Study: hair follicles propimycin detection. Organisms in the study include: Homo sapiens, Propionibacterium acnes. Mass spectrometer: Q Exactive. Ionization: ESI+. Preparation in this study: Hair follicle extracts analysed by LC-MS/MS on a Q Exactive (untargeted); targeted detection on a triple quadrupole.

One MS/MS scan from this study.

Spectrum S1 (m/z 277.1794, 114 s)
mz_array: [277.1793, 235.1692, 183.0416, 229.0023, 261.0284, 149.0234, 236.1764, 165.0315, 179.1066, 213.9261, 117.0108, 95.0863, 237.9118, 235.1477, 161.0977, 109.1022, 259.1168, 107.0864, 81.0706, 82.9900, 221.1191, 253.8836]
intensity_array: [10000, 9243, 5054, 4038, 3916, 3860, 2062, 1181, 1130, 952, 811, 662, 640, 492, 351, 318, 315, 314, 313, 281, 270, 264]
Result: Best ion formula, uncertain: C17H25O3+.
Peak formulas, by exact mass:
- 277.1793 precursor
- 236.1764 C15H24O2+•
- 235.1692 C15H23O2+ loss of C2H2O
- 179.1066 C11H15O2+ loss of C6H10O
- 149.0234 C8H5O3+
- 95.0863 C7H11+
